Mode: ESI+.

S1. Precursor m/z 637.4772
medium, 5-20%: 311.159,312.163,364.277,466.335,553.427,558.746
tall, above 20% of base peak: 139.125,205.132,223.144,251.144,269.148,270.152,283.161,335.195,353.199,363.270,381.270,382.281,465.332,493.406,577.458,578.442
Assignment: Mass differences fit C2H4O2 to 577.458. Formula: undetermined. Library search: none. Retention 519 s.

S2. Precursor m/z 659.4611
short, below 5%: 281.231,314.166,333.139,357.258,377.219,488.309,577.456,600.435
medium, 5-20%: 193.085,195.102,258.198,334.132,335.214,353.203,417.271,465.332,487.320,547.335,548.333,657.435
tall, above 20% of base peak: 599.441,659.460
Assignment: Mass differences fit C2H4O2 to 599.441. Tentative composition C36H64N2NaO7+. This spectrum alone may not be enough to confirm it. (p = 0.68). Retention 518 s.

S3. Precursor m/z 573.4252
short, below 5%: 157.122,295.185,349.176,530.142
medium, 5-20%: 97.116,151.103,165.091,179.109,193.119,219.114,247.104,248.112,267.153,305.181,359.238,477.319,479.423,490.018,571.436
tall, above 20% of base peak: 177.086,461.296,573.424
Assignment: Tentative composition C32H58N2NaO5+. This ion alone may not settle the call. (p = 0.53). Retention 514 s.

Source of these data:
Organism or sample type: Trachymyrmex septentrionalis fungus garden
MS platform: maXis
Preparation in this study: Fungus garden extracted with DCM:MeOH 2:1; UPLC on Kinetex 1.7 um C18 column (50x2.1 mm) with maXis Q-TOF (Bruker) ESI MS/MS.
Run details: method: C18 UHPLC, maXis Q-TOF ESI; extract: DCM:MeOH 2:1; material: fungus garden
Study: 20180213 NSF FGA metadata MassIVE
Accession: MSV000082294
